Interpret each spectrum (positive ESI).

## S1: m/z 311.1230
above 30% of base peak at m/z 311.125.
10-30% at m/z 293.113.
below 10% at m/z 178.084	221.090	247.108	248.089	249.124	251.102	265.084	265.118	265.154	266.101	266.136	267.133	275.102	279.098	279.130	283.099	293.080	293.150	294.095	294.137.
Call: Mass differences fit CO2 to 267.133, CH3NO to 266.101, CH2O2 to 265.118, C2H4O2 to 251.102. Ranked ion formulas (unconfirmed): C14H19N2O6+ (score 0.97, explains 44%). Top candidate: [M+H]+ of C14H18N2O6. Assuming C14H19N2O6+: fragments: 293.113 C14H17N2O5+, 275.102 C14H15N2O4+, 267.133 C13H19N2O4+, 266.101 C13H16NO5+, 265.118 C13H17N2O4+, 251.102 C12H15N2O4+, 221.090 C11H13N2O3+. RT = 1.0 min

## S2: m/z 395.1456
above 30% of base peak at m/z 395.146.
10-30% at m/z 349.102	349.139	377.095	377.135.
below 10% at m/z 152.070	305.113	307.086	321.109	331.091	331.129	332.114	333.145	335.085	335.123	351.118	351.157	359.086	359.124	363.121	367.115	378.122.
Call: Likely metal adduct ion. RT = 1.0 min

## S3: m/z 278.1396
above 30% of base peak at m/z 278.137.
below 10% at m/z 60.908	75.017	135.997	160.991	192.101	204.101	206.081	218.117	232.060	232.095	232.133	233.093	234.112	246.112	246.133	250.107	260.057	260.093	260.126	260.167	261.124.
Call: Tentative composition C15H20NO4+. RT = 1.0 min

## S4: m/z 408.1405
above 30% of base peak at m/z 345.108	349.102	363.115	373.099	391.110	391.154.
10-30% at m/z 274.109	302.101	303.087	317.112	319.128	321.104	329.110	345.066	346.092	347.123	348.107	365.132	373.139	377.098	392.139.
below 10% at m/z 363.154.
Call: Tentative composition C18H22N3O8+. Another ion of the same compound would help confirm this. RT = 1.1 min.
Annotated peaks: m/z 302.101 C16H16NO5+; m/z 317.112 C16H17N2O5+; m/z 319.128 C16H19N2O5+; m/z 329.110 C17H17N2O5+; m/z 345.108 C17H17N2O6+; m/z 347.123 C17H19N2O6+; m/z 348.107 C17H18NO7+; m/z 349.102 C16H17N2O7+; m/z 365.132 C17H21N2O7+; m/z 377.098 C17H17N2O8+; m/z 391.110 C18H19N2O8+

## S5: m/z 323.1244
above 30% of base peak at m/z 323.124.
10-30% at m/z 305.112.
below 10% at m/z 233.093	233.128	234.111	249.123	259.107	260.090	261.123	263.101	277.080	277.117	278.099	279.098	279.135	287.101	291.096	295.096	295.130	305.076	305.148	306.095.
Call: Tentative composition C15H19N2O6+. RT = 1.1 min.
Annotated peaks: m/z 233.128 C13H17N2O2+; m/z 234.111 C13H16NO3+; m/z 249.123 C13H17N2O3+; m/z 259.107 C14H15N2O3+; m/z 260.090 C14H14NO4+; m/z 261.123 C14H17N2O3+; m/z 263.101 C13H15N2O4+; m/z 277.080 C13H13N2O5+; m/z 277.117 C14H17N2O4+; m/z 287.101 C15H15N2O4+; m/z 291.096 C14H15N2O5+; m/z 305.112 C15H17N2O5+; m/z 306.095 C15H16NO6+; m/z 323.124 C15H19N2O6+ (precursor)

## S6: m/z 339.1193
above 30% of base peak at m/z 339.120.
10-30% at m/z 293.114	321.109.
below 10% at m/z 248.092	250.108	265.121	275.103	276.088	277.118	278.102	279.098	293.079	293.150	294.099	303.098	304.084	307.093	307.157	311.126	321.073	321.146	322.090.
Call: Mass differences fit 2 H2O to 303.098, CH2O2 to 293.114, C2H4O2 to 279.098, CH2O2 + H2O to 275.103. RT = 1.1 min

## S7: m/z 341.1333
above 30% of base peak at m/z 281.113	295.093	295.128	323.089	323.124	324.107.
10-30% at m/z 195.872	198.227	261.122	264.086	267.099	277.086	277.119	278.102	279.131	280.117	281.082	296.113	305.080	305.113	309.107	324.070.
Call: Mass differences fit NH3 to 324.107, CH4O to 309.107, 2 H2O to 305.113, CH2O2 to 295.128. RT = 1.1 min

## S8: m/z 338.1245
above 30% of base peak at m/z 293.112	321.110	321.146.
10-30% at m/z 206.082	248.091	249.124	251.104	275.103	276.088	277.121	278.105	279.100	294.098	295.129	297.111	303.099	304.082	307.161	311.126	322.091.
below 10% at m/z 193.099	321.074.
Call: Likely metal adduct ion. RT = 1.1 min

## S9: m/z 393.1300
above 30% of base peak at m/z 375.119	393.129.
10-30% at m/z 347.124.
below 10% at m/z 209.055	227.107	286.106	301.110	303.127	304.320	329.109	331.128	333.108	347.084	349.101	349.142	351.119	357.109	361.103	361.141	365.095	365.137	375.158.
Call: Tentative composition C21H22NaO6+. RT = 1.1 min.
Annotated peaks: m/z 331.128 C20H20NaO3+; m/z 333.108 C19H18NaO4+; m/z 347.124 C20H20NaO4+; m/z 351.119 C19H20NaO5+; m/z 361.103 C20H18NaO5+; m/z 375.119 C21H20NaO5+; m/z 393.129 C21H22NaO6+ (precursor)

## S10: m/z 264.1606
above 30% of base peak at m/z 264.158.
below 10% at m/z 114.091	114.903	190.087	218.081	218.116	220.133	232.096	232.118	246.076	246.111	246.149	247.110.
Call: Mass differences fit H2O to 246.149. Fragments with one fitting formula: 114.091 C6H12NO+. RT = 1.2 min

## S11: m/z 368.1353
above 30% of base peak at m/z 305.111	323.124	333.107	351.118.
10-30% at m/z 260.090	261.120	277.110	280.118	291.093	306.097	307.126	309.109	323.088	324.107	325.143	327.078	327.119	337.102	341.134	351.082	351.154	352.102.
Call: Likely metal adduct ion. RT = 1.3 min

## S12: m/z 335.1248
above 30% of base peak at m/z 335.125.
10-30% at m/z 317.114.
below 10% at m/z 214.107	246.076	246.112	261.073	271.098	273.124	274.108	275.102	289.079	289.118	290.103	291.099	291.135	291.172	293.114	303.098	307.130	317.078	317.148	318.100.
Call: Mass differences fit H2O to 317.114, CO2 to 291.135, CH3NO to 290.103, CH2O2 to 289.118. Ranked ion formulas (unconfirmed): C19H20NaO4+ (score 0.09, explains 48%). RT = 1.3 min

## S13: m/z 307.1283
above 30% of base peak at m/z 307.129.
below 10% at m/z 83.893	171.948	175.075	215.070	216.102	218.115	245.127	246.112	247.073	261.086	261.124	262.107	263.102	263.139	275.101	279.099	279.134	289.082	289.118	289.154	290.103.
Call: Mass differences fit H2O to 289.118, CO to 279.134, CH3NO to 262.107, C2H6O to 261.086. RT = 1.3 min

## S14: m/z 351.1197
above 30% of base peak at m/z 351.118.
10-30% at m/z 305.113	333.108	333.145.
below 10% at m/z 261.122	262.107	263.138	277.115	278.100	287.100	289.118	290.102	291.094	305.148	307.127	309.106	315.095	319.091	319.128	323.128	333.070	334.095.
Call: Mass differences fit H2O to 333.108, CH2O2 to 305.113. RT = 1.3 min

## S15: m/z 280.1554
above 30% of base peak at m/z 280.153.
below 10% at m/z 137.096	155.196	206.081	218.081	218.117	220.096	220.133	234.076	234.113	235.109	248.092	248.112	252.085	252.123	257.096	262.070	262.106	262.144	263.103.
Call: Mass differences fit H2O to 262.144, C2H4 to 252.123, C2H6O to 234.113, C2H4O2 to 220.133. Fragments with one fitting formula: 137.096 C9H13O+. RT = 1.3 min

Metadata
Source given for the study: environmental samples
Acquired on: Q Exactive
Run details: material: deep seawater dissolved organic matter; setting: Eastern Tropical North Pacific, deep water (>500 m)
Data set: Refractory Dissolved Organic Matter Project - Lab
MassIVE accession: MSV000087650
